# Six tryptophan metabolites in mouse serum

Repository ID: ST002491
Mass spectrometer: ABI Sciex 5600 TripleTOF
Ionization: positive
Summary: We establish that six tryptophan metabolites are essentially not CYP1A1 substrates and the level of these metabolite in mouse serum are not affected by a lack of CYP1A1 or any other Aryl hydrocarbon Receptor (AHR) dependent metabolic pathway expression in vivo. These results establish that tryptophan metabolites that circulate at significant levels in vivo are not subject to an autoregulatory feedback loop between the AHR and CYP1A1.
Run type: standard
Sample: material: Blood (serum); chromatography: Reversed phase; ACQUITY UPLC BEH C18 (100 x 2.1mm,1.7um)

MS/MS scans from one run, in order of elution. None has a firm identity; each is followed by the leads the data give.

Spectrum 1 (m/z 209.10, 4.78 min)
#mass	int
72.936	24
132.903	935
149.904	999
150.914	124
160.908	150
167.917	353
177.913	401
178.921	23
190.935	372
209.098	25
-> Likely inorganic or metal-containing ion.

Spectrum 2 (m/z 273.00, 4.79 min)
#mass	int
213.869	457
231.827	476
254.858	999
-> Likely inorganic or metal-containing ion. A better scan would help confirm this.

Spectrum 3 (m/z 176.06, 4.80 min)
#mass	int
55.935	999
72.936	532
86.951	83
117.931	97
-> Likely inorganic or metal-containing ion. A better scan would help confirm this.

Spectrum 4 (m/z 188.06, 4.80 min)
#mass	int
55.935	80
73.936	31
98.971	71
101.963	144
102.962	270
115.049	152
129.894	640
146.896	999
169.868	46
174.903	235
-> Likely inorganic or metal-containing ion.

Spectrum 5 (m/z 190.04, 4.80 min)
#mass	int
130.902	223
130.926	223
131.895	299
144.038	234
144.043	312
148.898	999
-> Likely inorganic or metal-containing ion.

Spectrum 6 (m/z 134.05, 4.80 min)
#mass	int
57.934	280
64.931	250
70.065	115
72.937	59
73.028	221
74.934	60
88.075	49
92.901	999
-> Likely inorganic or metal-containing ion. A better scan would help confirm this.

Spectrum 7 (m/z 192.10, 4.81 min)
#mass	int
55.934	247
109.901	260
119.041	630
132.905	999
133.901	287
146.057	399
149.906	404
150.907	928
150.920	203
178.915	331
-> Likely inorganic or metal-containing ion. A better scan would help confirm this. The spectrum may be mixed.

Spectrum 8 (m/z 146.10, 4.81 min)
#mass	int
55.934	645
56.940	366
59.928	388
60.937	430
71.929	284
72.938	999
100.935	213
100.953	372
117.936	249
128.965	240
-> Likely inorganic or metal-containing ion.

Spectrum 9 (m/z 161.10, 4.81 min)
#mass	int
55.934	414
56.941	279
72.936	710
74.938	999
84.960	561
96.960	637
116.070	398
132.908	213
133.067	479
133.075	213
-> Likely inorganic or metal-containing ion. A better scan would help confirm this.

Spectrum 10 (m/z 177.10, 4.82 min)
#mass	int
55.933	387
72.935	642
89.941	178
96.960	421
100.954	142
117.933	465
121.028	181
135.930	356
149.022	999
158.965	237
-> Likely inorganic or metal-containing ion.

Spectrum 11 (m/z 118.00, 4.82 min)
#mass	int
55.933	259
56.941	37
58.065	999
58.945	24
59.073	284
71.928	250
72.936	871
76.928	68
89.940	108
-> Likely inorganic or metal-containing ion.

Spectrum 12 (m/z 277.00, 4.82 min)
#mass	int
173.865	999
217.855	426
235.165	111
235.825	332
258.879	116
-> Likely inorganic or metal-containing ion. A better scan would help confirm this.

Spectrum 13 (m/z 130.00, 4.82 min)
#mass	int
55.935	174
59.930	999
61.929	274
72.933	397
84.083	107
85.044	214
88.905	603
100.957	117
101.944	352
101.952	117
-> Likely inorganic or metal-containing ion.

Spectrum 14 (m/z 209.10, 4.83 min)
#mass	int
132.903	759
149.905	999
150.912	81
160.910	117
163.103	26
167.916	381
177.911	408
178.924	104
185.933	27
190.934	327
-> Likely inorganic or metal-containing ion.

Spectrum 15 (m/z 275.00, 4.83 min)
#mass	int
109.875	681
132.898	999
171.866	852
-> Likely inorganic or metal-containing ion. A better scan would help confirm this.

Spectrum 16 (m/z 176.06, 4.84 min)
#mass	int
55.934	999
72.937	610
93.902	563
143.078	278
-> Likely inorganic or metal-containing ion. A better scan would help confirm this.

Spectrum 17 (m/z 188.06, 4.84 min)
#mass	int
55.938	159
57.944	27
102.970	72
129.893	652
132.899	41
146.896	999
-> Likely inorganic or metal-containing ion.

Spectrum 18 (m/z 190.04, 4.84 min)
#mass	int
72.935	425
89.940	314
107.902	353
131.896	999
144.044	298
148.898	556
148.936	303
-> Likely inorganic or metal-containing ion.

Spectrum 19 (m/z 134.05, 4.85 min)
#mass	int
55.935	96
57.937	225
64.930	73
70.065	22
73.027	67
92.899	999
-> Likely inorganic or metal-containing ion.

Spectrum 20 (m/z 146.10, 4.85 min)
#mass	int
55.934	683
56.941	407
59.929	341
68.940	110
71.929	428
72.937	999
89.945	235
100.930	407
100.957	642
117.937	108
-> Likely inorganic or metal-containing ion.

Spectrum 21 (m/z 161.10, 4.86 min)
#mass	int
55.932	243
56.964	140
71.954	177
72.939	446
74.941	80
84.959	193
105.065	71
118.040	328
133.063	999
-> Likely inorganic or metal-containing ion. A better scan would help confirm this.

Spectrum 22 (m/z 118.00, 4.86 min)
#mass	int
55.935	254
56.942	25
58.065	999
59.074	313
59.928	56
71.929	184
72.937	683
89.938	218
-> Likely inorganic or metal-containing ion.

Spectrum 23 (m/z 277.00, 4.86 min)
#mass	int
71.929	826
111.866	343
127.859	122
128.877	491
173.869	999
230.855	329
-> Likely inorganic or metal-containing ion.

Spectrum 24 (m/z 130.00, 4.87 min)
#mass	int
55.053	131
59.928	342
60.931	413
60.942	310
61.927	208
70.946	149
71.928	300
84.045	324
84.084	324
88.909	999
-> Likely inorganic or metal-containing ion.

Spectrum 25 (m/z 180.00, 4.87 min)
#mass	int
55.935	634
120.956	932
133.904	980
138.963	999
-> Likely inorganic or metal-containing ion. A better scan would help confirm this.

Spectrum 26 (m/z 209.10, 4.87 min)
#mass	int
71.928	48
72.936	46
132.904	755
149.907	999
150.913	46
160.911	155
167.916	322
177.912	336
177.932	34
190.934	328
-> Likely inorganic or metal-containing ion. The spectrum may be mixed.

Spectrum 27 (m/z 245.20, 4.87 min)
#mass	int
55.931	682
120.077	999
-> Likely inorganic or metal-containing ion. A better scan would help confirm this.

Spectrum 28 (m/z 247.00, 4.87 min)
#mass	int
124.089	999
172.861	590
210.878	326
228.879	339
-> Likely inorganic or metal-containing ion. A better scan would help confirm this.

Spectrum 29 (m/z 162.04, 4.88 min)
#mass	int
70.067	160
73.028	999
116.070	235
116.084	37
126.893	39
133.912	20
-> Formula: undetermined. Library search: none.

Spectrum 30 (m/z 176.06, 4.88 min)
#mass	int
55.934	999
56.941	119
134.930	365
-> Likely inorganic or metal-containing ion. A better scan would help confirm this.
